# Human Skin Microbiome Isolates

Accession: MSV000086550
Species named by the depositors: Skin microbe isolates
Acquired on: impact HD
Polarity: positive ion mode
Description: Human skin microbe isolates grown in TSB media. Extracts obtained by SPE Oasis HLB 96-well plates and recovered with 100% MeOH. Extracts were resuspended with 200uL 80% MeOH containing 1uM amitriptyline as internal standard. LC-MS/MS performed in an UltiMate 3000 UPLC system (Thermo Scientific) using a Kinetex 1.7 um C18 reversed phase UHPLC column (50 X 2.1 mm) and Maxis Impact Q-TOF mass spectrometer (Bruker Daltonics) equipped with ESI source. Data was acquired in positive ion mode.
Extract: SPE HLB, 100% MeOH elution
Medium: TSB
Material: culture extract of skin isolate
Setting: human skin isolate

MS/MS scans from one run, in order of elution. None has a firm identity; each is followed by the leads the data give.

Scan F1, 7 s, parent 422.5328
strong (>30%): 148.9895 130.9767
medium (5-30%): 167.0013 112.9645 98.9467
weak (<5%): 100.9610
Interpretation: Likely inorganic or metal-containing ion. Confidence 0.80.

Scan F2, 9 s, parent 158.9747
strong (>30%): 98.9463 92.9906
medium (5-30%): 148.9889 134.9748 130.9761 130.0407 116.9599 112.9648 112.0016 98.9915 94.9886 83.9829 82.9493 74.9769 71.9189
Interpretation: Likely inorganic or metal-containing ion. Confidence 0.80.

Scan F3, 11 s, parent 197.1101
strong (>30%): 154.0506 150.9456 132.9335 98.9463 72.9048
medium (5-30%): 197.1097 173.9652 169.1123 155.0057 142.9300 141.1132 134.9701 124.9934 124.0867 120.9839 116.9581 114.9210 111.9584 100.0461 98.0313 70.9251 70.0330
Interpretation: No confident match or formula.

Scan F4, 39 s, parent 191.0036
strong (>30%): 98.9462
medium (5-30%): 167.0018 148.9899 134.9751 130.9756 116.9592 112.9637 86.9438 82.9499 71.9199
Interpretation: Likely inorganic or metal-containing ion. Confidence 0.80.

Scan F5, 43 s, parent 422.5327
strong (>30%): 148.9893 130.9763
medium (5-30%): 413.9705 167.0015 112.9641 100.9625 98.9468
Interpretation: Likely inorganic or metal-containing ion. Confidence 0.80.

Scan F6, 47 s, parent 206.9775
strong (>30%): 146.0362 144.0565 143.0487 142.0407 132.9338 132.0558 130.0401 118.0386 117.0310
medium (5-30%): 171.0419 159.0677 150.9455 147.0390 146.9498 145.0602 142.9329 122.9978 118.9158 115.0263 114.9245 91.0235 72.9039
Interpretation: No annotation.

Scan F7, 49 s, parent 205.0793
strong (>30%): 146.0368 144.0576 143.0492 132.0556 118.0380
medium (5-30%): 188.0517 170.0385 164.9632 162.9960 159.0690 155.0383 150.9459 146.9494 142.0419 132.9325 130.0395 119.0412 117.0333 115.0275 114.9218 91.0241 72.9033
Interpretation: Unknown.

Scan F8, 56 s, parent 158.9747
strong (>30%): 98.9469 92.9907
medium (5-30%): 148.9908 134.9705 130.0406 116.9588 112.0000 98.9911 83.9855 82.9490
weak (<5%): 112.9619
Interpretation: Likely inorganic or metal-containing ion. Confidence 0.80.

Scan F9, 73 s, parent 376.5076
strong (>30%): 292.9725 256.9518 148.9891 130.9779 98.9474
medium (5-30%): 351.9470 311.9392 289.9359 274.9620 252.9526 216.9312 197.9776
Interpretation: Likely inorganic or metal-containing ion. Confidence 0.80.

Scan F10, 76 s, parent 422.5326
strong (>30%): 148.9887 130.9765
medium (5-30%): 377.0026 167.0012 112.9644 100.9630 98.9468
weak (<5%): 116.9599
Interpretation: Likely inorganic or metal-containing ion. Confidence 0.80.

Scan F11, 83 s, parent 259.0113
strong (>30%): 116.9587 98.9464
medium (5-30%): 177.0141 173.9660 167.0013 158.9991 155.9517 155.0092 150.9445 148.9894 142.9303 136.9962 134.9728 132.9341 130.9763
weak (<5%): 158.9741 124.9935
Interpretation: Likely inorganic or metal-containing ion. Confidence 0.80.

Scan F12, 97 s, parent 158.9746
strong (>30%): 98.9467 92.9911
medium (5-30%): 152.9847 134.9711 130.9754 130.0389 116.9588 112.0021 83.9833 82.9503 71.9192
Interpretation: Likely inorganic or metal-containing ion. Confidence 0.80.

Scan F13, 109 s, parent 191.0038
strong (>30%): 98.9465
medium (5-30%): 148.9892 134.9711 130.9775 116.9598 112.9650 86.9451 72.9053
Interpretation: Likely inorganic or metal-containing ion. Confidence 0.80.

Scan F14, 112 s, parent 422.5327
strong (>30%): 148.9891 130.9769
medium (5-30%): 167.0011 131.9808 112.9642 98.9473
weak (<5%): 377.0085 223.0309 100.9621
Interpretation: Likely inorganic or metal-containing ion. Confidence 0.80.

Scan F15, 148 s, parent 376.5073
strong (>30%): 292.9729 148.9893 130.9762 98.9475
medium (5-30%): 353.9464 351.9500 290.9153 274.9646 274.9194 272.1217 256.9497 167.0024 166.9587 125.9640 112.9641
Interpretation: Likely inorganic or metal-containing ion. Confidence 0.80.

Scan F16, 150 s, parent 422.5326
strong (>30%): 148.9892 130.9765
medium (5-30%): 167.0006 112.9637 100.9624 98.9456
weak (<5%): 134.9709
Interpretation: Likely inorganic or metal-containing ion. Confidence 0.80.

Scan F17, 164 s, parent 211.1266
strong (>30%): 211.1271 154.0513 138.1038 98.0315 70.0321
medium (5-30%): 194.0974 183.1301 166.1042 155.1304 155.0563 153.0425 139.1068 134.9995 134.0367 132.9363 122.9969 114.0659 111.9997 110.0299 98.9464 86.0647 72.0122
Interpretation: Precursor loses CO to 183.1301.

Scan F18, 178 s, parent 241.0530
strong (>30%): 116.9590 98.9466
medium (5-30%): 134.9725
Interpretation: Likely inorganic or metal-containing ion. Confidence 0.80.

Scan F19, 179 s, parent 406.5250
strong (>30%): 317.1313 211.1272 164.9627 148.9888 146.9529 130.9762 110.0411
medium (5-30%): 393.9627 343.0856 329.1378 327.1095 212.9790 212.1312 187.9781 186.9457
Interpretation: Likely inorganic or metal-containing ion. A better scan would help confirm this. Confidence 0.78.

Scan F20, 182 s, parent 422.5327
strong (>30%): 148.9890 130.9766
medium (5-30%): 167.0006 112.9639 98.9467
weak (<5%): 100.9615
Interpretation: Likely inorganic or metal-containing ion. Confidence 0.80.

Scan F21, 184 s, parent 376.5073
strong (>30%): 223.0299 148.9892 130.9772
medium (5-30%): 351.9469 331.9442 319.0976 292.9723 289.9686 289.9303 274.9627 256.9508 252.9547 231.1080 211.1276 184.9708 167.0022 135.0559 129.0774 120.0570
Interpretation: Likely inorganic or metal-containing ion. A better scan would help confirm this. Confidence 0.78.

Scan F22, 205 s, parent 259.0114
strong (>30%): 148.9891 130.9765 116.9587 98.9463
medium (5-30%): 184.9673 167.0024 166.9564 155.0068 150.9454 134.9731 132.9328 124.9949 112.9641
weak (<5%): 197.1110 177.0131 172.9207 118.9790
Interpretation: Likely inorganic or metal-containing ion. Confidence 0.80.
